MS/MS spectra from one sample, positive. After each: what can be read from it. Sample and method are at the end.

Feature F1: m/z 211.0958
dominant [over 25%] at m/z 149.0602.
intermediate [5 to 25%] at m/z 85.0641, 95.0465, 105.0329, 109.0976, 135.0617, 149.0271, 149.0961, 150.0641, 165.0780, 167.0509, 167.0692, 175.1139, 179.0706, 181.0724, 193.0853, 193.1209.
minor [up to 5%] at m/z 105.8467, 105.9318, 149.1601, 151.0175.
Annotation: Likely formula C11H14O4 ([M+H]+, ion C11H15O4+). (p = 0.72). RT 2.6 min.
Assigned peaks: 85.0641 C5H9O+; 105.0329 C7H5O+; 149.0602 C9H9O2+ (C2H6O2 lost); 149.0961 C10H13O+ (CH2O3 lost); 167.0692 C9H11O3+ (C2H4O lost); 179.0706 C10H11O3+ (CH4O lost); 193.0853 C11H13O3+ (H2O lost)
Chance of each structure for C11H14O4 [M+H]+: 2-(2-Hydroxyethoxy)ethyl benzoate, O=C(OCCOCCO)c1ccccc1 (37%); 3-(1,4-dioxaspiro[4.5]dec-6-en-6-yl)prop-2-enoic acid, O=C(O)C=CC1=CCCCC12OCCO2 (3%); other (60%)

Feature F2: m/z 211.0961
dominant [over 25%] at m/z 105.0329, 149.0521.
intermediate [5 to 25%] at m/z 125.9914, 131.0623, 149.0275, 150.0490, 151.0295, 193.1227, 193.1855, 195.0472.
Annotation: Tentative composition C11H15O4+. A better scan would help confirm this. Some main peaks are unassigned, so the spectrum may be mixed. RT 2.5 min.

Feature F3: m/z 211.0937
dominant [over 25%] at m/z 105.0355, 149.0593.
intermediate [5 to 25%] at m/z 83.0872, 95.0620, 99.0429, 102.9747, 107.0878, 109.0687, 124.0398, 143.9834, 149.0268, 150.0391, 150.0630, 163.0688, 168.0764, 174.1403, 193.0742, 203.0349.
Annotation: Ion formula C11H15O4+; adduct and structure open. A better scan would help confirm this. RT 2.5 min.

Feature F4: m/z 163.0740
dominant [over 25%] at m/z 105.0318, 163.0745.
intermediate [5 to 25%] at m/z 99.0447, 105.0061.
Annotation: Tentative composition C10H11O2+. Possibly formed in the source. (p = 0.64). RT 2.5 min.
Assigned peaks: 99.0447 C5H7O2+ (C5H4 lost); 105.0318 C7H5O+ (C3H6O lost); 163.0745 C10H11O2+ precursor

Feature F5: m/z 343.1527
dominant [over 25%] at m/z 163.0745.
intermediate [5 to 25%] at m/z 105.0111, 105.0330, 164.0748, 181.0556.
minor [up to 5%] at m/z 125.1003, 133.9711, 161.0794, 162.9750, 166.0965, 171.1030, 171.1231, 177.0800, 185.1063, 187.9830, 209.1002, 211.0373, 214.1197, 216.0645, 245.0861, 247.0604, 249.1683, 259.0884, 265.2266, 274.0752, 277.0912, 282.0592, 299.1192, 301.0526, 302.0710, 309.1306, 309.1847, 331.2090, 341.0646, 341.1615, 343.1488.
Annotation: [M+H]+ of C20H22O5; probably Di(propylene glycol) dibenzoate, CC(COCC(C)OC(=O)c1ccccc1)OC(=O)c1ccccc1 or a near isomer. A better scan would help confirm this. (p = 0.70). RT 2.5 min.
Assigned peaks: 105.0330 C7H5O+; 163.0745 C10H11O2+
Chance of each structure for C20H22O5 [M+H]+: Di(propylene glycol) dibenzoate, CC(COCC(C)OC(=O)c1ccccc1)OC(=O)c1ccccc1 (42%); 2-(2-benzoyloxypropoxy)propyl benzoate, CC(COC(=O)c1ccccc1)OCC(C)OC(=O)c1ccccc1 (7%); 3-(3-benzoyloxypropoxy)propyl benzoate, O=C(OCCCOCCCOC(=O)c1ccccc1)c1ccccc1 (5%); other (46%)

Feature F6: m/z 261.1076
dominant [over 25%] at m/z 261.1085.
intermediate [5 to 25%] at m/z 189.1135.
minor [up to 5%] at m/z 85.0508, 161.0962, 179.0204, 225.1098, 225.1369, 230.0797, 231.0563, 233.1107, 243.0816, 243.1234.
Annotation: Ion formula C13H18NaO4+; adduct and structure open. This ion alone may not settle the call. RT 2.6 min.

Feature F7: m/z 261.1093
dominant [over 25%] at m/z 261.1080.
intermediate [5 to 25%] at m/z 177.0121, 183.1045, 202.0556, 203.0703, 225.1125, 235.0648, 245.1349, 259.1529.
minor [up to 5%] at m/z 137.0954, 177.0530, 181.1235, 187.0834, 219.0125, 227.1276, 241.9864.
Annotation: Tentative composition C13H18NaO4+. This ion alone may not settle the call. RT 2.5 min.

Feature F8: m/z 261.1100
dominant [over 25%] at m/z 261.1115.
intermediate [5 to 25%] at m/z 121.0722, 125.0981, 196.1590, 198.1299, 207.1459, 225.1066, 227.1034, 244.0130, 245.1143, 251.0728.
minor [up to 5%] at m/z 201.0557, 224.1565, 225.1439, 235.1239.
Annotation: Ion formula C13H18NaO4+; adduct and structure open. This ion alone may not settle the call. RT 2.6 min.

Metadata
Source given for the study: environmental samples
Instrument: maXis
Method: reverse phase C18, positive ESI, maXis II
Material: soil swab near human cadaver
Treatment: cadaver decomposition
Setting: temperate forest facility
Dataset: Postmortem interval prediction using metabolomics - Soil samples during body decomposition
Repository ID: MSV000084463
